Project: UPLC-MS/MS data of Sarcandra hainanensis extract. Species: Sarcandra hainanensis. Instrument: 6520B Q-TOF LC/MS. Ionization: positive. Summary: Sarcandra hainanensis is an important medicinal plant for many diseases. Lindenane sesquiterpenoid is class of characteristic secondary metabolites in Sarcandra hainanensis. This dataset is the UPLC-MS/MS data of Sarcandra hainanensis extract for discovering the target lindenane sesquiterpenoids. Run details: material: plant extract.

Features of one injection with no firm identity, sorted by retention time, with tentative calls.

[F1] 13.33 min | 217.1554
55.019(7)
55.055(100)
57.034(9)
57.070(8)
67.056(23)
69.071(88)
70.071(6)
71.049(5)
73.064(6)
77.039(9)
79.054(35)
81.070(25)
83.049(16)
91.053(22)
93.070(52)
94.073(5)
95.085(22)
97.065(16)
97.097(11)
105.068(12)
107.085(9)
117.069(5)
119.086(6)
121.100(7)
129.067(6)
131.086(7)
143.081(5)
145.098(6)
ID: Tentative composition C15H21O+. This scan alone may not settle the call.
Annotated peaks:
- 119.086 C9H11+ (loss of C6H10O)
- 117.069 C9H9+
- 107.085 C8H11+
- 97.065 C6H9O+
- 95.085 C7H11+
- 93.070 C7H9+
- 91.053 C7H7+
- 83.049 C5H7O+
- 81.070 C6H9+
- 79.054 C6H7+
- 77.039 C6H5+
- 73.064 C4H9O+
- 71.049 C4H7O+
- 69.071 C5H9+
- 57.070 C4H9+
- 57.034 C3H5O+
- 55.055 C4H7+
- 55.019 C3H3O+

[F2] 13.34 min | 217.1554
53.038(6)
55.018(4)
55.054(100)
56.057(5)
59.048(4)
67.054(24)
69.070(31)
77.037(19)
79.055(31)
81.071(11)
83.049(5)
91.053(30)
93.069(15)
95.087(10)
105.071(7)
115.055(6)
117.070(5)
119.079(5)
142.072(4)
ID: Tentative composition C15H21O+. This scan alone may not settle the call.
Annotated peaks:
- 117.070 C9H9+
- 115.055 C9H7+
- 105.071 C8H9+
- 93.069 C7H9+
- 91.053 C7H7+
- 83.049 C5H7O+
- 81.071 C6H9+
- 79.055 C6H7+
- 77.037 C6H5+
- 69.070 C5H9+
- 67.054 C5H7+
- 59.048 C3H7O+
- 55.054 C4H7+
- 55.018 C3H3O+
- 53.038 C4H5+

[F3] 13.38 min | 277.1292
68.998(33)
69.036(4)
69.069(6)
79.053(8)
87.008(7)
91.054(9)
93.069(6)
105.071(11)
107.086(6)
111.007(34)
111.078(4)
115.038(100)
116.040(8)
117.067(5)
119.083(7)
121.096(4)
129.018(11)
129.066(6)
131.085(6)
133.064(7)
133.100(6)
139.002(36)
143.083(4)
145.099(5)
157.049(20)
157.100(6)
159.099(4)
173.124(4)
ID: Likely Triethyl citrate, CCOC(=O)CC(O)(CC(=O)OCC)C(=O)OCC or a close isomer (C12H20O7, [M+H]+). This scan alone may not settle the call.
Annotated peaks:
- 159.099 C8H15O3+
- 157.049 C7H9O4+
- 133.064 C9H9O+
- 129.018 C5H5O4+
- 115.038 C5H7O3+
- 111.078 C7H11O+
- 111.007 C5H3O3+
- 107.086 C8H11+
- 105.071 C8H9+
- 93.069 C7H9+
- 91.054 C7H7+
- 87.008 C3H3O3+
- 79.053 C6H7+
- 69.069 C5H9+
- 68.998 C3HO2+
Ranked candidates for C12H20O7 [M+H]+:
- 44% Triethyl citrate, CCOC(=O)CC(O)(CC(=O)OCC)C(=O)OCC
- 5% 2,5-diethoxy-3-ethoxycarbonyl-5-oxopentanoic acid, CCOC(=O)CC(C(=O)OCC)C(OCC)C(=O)O
- 3% CCOC(=O)C1OC(C)(OCC)OC1C(=O)OCC
- 48% something else

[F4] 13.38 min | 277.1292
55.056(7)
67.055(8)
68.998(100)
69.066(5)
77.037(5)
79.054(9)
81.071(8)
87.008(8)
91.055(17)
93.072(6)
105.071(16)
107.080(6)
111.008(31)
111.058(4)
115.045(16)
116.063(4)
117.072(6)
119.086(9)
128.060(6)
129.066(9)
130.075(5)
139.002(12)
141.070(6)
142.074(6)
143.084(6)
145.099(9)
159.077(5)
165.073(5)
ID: Likely Triethyl citrate, CCOC(=O)CC(O)(CC(=O)OCC)C(=O)OCC or a close isomer (C12H20O7, [M+H]+). This scan alone may not settle the call.
Annotated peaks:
- 143.084 C11H11+
- 141.070 C11H9+
- 119.086 C9H11+
- 111.008 C5H3O3+
- 105.071 C8H9+
- 91.055 C7H7+
- 87.008 C3H3O3+
- 81.071 C6H9+
- 79.054 C6H7+
- 77.037 C6H5+
- 68.998 C3HO2+
- 67.055 C5H7+
Ranked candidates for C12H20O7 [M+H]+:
- 44% Triethyl citrate, CCOC(=O)CC(O)(CC(=O)OCC)C(=O)OCC
- 5% 2,5-diethoxy-3-ethoxycarbonyl-5-oxopentanoic acid, CCOC(=O)CC(C(=O)OCC)C(OCC)C(=O)O
- 3% CCOC(=O)C1OC(C)(OCC)OC1C(=O)OCC
- 48% something else

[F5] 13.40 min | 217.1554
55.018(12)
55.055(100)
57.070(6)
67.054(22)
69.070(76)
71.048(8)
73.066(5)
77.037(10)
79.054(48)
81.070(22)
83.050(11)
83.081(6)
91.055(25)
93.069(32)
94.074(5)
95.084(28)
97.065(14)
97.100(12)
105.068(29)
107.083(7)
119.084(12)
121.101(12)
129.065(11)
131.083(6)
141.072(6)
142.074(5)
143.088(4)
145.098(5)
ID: Tentative composition C15H21O+. This scan alone may not settle the call.
Annotated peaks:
- 119.084 C9H11+ (loss of C6H10O)
- 107.083 C8H11+
- 105.068 C8H9+
- 97.100 C7H13+
- 97.065 C6H9O+
- 95.084 C7H11+
- 93.069 C7H9+
- 91.055 C7H7+
- 83.050 C5H7O+
- 81.070 C6H9+
- 79.054 C6H7+
- 77.037 C6H5+
- 73.066 C4H9O+
- 71.048 C4H7O+
- 69.070 C5H9+
- 67.054 C5H7+
- 57.070 C4H9+
- 55.055 C4H7+
- 55.018 C3H3O+

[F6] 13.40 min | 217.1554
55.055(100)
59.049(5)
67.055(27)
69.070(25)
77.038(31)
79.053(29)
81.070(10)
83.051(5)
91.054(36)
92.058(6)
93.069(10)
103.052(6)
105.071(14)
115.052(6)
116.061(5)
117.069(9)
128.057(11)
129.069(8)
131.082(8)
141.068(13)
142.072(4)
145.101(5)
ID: Tentative composition C15H21O+. This scan alone may not settle the call.
Annotated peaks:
- 117.069 C9H9+
- 115.052 C9H7+
- 93.069 C7H9+
- 91.054 C7H7+
- 81.070 C6H9+
- 79.053 C6H7+
- 77.038 C6H5+
- 69.070 C5H9+
- 67.055 C5H7+
- 59.049 C3H7O+
- 55.055 C4H7+

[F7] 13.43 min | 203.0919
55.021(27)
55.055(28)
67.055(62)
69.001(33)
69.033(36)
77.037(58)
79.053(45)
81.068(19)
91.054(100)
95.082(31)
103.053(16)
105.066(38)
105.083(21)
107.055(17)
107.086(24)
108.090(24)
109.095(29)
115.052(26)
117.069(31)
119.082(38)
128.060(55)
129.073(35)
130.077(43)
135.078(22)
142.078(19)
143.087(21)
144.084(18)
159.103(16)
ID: Candidate ion formulas, none certain: C10H11N4O+ (63% of fragment height); C9H15O5+ (48% of fragment height). Top candidate: [M+H]+ of C10H10N4O. If C10H11N4O+: assigned ions: 107.086 C8H11+, 103.053 C8H7+, 91.054 C7H7+, 81.068 C6H9+, 79.053 C6H7+, 77.037 C6H5+, 69.033 C4H5O+, 67.055 C5H7+, 55.055 C4H7+.

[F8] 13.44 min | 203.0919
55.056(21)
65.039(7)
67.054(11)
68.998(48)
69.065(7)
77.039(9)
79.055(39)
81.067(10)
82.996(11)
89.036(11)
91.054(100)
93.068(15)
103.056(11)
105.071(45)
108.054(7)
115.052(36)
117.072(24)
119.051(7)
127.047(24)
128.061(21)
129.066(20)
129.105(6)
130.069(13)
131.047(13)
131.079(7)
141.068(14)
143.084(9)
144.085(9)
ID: Candidate ion formulas, none certain: C9H15O5+ (43% of fragment height). Precursor loses C2H5NO2 to 128.061. Fragments with one fitting formula: 79.055 C6H7+, 67.054 C5H7+, 65.039 C5H5+.

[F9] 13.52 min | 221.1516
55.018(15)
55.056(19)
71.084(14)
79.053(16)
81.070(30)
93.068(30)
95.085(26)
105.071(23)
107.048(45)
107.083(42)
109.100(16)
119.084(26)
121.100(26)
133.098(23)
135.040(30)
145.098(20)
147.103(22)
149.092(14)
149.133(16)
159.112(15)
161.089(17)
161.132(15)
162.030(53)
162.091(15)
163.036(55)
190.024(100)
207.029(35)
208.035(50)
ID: Ion formula C14H21O2+; adduct and structure open. This scan alone may not settle the call. Much of the strong signal is not assigned to this ion.

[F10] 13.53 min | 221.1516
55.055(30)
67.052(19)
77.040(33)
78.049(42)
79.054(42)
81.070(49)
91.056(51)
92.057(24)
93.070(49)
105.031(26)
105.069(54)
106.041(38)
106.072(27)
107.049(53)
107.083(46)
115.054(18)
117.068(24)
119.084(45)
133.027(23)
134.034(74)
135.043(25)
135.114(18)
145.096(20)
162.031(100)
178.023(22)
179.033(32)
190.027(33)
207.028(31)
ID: Ion formula C14H21O2+; adduct and structure open. This scan alone may not settle the call. Much of the strong signal is not assigned to this ion.

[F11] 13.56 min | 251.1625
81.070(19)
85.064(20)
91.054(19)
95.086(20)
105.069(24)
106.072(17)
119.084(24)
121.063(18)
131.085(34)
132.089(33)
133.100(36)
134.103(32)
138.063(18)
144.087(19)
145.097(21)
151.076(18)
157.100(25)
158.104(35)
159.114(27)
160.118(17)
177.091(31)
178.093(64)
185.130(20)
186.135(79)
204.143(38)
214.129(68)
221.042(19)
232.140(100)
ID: Tentative composition C15H23O3+. Much of the strong signal is not assigned to this ion.

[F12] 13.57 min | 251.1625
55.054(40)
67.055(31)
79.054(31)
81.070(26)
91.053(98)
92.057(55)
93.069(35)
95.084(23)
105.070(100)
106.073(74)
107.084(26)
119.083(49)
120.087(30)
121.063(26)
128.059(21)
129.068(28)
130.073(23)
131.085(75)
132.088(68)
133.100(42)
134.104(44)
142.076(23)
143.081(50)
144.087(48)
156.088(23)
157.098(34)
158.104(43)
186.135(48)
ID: Ion formula C15H23O3+; adduct and structure open. Much of the strong signal is not assigned to this ion.

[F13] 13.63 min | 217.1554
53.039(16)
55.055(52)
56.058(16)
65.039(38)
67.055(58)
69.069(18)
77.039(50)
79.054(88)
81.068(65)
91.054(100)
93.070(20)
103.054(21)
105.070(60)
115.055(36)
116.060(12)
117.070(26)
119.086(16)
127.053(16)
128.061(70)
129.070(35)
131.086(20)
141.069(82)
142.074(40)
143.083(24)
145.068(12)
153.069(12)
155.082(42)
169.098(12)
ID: Ion formula C15H21O+; adduct and structure open. This scan alone may not settle the call.
Annotated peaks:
- 119.086 C9H11+ (loss of C6H10O)
- 117.070 C9H9+
- 115.055 C9H7+
- 105.070 C8H9+
- 103.054 C8H7+
- 93.070 C7H9+
- 91.054 C7H7+
- 81.068 C6H9+
- 79.054 C6H7+
- 77.039 C6H5+
- 69.069 C5H9+
- 67.055 C5H7+
- 65.039 C5H5+
- 55.055 C4H7+
- 53.039 C4H5+

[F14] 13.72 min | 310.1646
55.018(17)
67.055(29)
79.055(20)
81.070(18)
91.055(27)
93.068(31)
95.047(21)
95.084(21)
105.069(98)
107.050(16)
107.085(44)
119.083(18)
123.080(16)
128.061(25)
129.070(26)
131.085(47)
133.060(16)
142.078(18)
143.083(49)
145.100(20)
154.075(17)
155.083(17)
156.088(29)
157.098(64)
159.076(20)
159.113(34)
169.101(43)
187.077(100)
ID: Ion formula C16H24NO5+; adduct and structure open. This scan alone may not settle the call.
Annotated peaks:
- 169.101 C13H13+
- 123.080 C8H11O+
- 107.085 C8H11+
- 107.050 C7H7O+
- 105.069 C8H9+
- 95.084 C7H11+
- 93.068 C7H9+
- 91.055 C7H7+
- 81.070 C6H9+
- 79.055 C6H7+
- 67.055 C5H7+
- 55.018 C3H3O+

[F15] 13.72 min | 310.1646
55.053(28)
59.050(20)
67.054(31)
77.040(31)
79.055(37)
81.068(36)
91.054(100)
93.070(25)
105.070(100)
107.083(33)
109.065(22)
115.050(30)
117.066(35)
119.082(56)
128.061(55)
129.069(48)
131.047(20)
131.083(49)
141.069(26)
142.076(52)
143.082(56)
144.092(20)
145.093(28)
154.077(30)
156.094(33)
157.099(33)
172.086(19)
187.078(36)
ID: Tentative composition C16H24NO5+.
Annotated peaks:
- 157.099 C12H13+
- 141.069 C11H9+
- 131.047 C9H7O+
- 109.065 C7H9O+
- 105.070 C8H9+
- 93.070 C7H9+
- 91.054 C7H7+
- 81.068 C6H9+
- 79.055 C6H7+
- 67.054 C5H7+
- 59.050 C3H7O+
- 55.053 C4H7+

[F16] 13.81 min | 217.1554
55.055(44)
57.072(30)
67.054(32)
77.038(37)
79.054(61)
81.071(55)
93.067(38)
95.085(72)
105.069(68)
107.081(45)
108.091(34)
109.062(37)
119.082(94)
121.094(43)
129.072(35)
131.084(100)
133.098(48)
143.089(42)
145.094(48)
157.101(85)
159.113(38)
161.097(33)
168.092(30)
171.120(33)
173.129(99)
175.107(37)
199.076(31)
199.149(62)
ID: Ion formula C15H21O+; adduct and structure open. This scan alone may not settle the call. Much of the strong signal is not assigned to this ion.

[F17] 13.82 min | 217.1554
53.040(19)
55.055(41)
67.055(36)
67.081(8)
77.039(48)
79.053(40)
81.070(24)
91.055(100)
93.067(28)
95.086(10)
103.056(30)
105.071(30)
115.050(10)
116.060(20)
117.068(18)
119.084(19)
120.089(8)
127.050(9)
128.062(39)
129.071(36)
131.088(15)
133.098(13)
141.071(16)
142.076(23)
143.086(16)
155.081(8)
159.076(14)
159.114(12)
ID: Ion formula C15H21O+; adduct and structure open. This scan alone may not settle the call.
Annotated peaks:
- 143.086 C11H11+ (loss of C4H10O)
- 119.084 C9H11+ (loss of C6H10O)
- 117.068 C9H9+
- 105.071 C8H9+
- 95.086 C7H11+
- 91.055 C7H7+
- 81.070 C6H9+
- 79.053 C6H7+
- 77.039 C6H5+
- 67.055 C5H7+
- 55.055 C4H7+

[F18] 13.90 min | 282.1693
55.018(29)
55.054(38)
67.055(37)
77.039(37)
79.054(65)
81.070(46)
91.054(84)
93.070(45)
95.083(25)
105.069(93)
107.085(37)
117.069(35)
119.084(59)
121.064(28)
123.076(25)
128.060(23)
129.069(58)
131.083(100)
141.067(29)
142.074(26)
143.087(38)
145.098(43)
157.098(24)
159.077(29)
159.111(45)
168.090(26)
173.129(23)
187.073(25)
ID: Likely formula C15H20O4 ([M+NH4]+, ion C15H24NO4+). Class: Prenol lipids.
Annotated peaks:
- 187.073 C12H11O2+ (loss of C3H13NO2)
- 121.064 C8H9O+
- 119.084 C9H11+
- 117.069 C9H9+
- 107.085 C8H11+
- 105.069 C8H9+
- 93.070 C7H9+
- 91.054 C7H7+
- 81.070 C6H9+
- 79.054 C6H7+
- 77.039 C6H5+
- 67.055 C5H7+
- 55.054 C4H7+
- 55.018 C3H3O+

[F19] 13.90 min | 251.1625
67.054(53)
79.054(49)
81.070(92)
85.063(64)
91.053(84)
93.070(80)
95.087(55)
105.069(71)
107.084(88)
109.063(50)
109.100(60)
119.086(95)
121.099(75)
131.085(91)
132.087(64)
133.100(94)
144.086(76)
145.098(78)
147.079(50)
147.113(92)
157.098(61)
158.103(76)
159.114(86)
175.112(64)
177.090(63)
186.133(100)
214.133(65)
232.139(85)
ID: Ion formula C15H23O3+; adduct and structure open.
Annotated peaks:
- 177.090 C11H13O2+ (loss of C4H10O)
- 175.112 C12H15O+ (loss of C3H8O2)
- 147.079 C10H11O+
- 119.086 C9H11+
- 109.100 C8H13+
- 109.063 C7H9O+
- 107.084 C8H11+
- 105.069 C8H9+
- 93.070 C7H9+
- 91.053 C7H7+
- 85.063 C5H9O+
- 81.070 C6H9+
- 79.054 C6H7+
- 67.054 C5H7+
Ranked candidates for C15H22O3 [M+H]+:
- 15% Carabrone, C=C1C(=O)OC2CC3(C)C(CCC(C)O)C3CC12
- 85% something else
